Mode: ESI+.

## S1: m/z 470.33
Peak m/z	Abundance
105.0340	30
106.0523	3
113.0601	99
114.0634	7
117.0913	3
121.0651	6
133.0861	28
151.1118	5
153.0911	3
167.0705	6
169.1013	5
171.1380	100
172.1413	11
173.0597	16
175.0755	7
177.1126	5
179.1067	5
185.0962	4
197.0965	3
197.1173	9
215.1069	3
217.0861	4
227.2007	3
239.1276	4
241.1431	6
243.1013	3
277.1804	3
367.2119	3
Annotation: Low-mass fragments fit 121.0651 C8H9O+, 113.0601 C6H9O2+. Eluted at 17.2 min.

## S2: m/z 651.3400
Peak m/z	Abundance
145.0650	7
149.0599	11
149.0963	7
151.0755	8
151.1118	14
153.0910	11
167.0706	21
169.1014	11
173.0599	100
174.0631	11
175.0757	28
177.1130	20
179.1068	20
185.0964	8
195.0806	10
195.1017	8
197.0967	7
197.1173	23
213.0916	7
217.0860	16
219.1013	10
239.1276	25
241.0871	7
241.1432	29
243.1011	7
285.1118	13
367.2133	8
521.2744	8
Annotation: Unassigned. Eluted at 17.2 min.

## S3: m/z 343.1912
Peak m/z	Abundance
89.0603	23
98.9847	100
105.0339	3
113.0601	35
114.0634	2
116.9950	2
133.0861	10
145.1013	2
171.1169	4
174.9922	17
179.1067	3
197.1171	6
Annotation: Low-mass fragments fit 113.0601 C6H9O2+, 89.0603 C4H9O2+. Possible markers: 89.0603 (polyethylene glycol unit). Eluted at 17.0 min.

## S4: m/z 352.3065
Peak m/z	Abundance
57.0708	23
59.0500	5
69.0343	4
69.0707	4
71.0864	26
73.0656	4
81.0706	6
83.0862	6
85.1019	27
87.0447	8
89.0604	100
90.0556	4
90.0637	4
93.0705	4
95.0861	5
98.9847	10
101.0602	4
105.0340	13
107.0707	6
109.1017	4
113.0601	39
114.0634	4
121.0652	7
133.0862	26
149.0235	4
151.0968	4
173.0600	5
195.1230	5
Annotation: Low-mass fragments fit 121.0652 C8H9O+, 113.0601 C6H9O2+, 107.0707 C4H11O3+, 95.0861 C7H11+, 89.0604 C4H9O2+, 87.0447 C4H7O2+, 85.1019 C6H13+, 83.0862 C6H11+, 81.0706 C6H9+, 71.0864 C5H11+. Possible markers: 89.0604 (polyethylene glycol unit). Eluted at 17.1 min.

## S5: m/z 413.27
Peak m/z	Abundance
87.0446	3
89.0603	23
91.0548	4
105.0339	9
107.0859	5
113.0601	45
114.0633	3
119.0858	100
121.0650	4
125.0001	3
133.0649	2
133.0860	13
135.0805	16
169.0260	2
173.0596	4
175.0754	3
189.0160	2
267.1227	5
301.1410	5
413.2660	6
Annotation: Low-mass fragments fit 119.0858 C9H11+, 113.0601 C6H9O2+, 89.0603 C4H9O2+. Possible markers: 89.0603 (polyethylene glycol unit). Eluted at 17.0 min.

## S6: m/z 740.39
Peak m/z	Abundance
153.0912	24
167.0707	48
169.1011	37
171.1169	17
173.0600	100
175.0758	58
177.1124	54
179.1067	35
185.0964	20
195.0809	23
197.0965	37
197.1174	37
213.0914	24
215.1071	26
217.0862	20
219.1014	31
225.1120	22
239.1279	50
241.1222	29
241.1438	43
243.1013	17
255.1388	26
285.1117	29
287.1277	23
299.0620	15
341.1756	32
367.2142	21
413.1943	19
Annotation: Not annotated. Eluted at 17.3 min.

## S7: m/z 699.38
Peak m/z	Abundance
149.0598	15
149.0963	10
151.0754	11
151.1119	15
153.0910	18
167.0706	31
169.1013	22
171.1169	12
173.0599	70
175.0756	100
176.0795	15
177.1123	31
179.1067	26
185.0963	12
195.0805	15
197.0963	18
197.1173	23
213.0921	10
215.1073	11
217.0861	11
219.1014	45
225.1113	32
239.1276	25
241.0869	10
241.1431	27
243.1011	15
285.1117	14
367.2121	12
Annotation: No annotation. Eluted at 17.1 min.

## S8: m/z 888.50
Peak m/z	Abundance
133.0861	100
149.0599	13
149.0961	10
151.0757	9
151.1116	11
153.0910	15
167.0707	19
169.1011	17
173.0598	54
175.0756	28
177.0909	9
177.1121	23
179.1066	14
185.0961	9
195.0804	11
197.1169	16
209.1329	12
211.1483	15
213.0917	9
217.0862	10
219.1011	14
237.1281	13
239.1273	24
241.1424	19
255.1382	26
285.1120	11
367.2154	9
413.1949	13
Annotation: Unassigned. Eluted at 16.9 min.

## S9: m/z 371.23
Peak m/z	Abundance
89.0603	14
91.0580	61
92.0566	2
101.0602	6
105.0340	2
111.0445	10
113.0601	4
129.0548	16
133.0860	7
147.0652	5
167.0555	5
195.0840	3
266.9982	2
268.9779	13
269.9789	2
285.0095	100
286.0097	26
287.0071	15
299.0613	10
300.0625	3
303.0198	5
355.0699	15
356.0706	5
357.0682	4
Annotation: Reads as siloxane background ion. Confidence 0.95. Eluted at 17.1 min.

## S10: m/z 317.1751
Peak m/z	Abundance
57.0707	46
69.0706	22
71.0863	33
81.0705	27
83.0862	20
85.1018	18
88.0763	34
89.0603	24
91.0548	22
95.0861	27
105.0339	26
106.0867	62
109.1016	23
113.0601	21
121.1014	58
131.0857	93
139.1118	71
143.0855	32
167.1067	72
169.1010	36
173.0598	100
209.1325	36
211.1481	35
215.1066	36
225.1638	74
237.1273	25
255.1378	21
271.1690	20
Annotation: Low-mass fragments fit 131.0857 C10H11+, 121.1014 C9H13+, 113.0601 C6H9O2+, 109.1016 C8H13+, 106.0867 C4H12NO2+, 95.0861 C7H11+, 91.0548 C7H7+, 89.0603 C4H9O2+, 88.0763 C4H10NO+, 85.1018 C6H13+, 83.0862 C6H11+, 81.0705 C6H9+, 71.0863 C5H11+, 69.0706 C5H9+, 57.0707 C4H9+. Possible markers: 91.0548 (benzyl or tropylium), 89.0603 (polyethylene glycol unit). Eluted at 17.0 min.

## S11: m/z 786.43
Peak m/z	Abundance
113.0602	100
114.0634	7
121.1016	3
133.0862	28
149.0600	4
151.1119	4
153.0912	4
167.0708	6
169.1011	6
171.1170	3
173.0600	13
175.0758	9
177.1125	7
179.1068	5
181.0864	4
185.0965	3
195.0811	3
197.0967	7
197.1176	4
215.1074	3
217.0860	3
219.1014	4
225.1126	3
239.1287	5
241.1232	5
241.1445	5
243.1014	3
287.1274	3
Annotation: Low-mass fragments fit 113.0602 C6H9O2+. Eluted at 17.0 min.

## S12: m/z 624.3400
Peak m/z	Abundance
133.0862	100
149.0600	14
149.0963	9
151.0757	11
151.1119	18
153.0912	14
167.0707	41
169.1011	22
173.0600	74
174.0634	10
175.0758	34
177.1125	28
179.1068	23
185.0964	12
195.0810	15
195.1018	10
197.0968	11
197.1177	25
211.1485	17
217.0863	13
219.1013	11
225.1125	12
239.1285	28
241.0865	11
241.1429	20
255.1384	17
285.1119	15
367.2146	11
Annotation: Unassigned. Eluted at 17.0 min.

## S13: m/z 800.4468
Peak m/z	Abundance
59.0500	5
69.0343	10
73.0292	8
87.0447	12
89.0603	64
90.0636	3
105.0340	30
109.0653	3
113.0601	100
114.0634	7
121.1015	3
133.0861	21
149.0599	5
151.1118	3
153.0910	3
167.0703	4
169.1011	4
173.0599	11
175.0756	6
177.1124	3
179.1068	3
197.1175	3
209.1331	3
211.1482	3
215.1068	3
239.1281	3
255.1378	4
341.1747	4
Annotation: Low-mass fragments fit 113.0601 C6H9O2+, 89.0603 C4H9O2+, 87.0447 C4H7O2+, 73.0292 C3H5O2+, 69.0343 C4H5O+. Possible markers: 89.0603 (polyethylene glycol unit). Eluted at 17.1 min.

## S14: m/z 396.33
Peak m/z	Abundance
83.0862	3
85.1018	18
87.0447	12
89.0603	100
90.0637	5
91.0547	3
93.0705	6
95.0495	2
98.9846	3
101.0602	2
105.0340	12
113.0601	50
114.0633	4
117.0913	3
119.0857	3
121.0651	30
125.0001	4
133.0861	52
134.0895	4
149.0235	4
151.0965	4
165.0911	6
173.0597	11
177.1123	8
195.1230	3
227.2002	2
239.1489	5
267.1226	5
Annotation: Low-mass fragments fit 121.0651 C8H9O+, 113.0601 C6H9O2+, 93.0705 C7H9+, 89.0603 C4H9O2+, 87.0447 C4H7O2+, 85.1018 C6H13+. Possible markers: 89.0603 (polyethylene glycol unit). Eluted at 17.0 min.

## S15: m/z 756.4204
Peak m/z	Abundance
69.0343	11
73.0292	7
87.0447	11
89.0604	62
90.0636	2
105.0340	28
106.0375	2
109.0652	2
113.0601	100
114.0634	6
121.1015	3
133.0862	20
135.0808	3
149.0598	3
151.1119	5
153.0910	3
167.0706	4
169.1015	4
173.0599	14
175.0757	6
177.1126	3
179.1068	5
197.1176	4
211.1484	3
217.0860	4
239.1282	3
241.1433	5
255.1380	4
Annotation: Low-mass fragments fit 113.0601 C6H9O2+, 89.0604 C4H9O2+, 87.0447 C4H7O2+, 73.0292 C3H5O2+, 69.0343 C4H5O+. Possible markers: 89.0604 (polyethylene glycol unit). Eluted at 17.1 min.

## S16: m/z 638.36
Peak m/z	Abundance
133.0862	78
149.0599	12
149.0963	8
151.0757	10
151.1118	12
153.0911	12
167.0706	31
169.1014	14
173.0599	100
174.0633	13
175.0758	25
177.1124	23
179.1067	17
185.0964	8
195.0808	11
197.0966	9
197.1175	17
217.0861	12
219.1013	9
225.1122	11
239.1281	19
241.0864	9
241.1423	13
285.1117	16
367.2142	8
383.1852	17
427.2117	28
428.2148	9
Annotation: Unassigned. Eluted at 17.0 min.

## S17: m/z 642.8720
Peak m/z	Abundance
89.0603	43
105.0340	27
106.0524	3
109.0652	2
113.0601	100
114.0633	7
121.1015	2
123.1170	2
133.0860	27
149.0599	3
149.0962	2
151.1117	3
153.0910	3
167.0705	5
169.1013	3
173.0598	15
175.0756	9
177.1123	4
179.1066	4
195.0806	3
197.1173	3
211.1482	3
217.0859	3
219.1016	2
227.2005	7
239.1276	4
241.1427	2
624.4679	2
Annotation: Low-mass fragments fit 113.0601 C6H9O2+, 89.0603 C4H9O2+. Possible markers: 89.0603 (polyethylene glycol unit). Eluted at 17.1 min.

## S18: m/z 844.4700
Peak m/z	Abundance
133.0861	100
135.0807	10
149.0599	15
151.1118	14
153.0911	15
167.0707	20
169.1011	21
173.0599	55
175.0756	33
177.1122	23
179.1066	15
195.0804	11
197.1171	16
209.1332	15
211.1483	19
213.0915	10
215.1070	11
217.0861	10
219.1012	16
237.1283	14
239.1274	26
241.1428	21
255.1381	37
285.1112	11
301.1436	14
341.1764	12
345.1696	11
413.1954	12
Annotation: No confident match or formula. Eluted at 17.0 min.

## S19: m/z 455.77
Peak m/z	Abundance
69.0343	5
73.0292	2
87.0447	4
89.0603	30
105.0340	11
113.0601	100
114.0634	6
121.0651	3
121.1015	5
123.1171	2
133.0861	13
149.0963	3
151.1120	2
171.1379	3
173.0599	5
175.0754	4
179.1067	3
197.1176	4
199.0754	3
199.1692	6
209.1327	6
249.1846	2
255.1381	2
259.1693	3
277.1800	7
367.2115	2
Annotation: Low-mass fragments fit 121.1015 C9H13+, 113.0601 C6H9O2+, 89.0603 C4H9O2+, 69.0343 C4H5O+. Possible markers: 89.0603 (polyethylene glycol unit). Eluted at 17.2 min.

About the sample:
Organism: Theonella swinhoei
Acquired on: Q Exactive
Preparation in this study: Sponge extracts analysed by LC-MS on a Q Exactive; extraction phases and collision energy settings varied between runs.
Project: Theonella swinhoei (white chemotype)
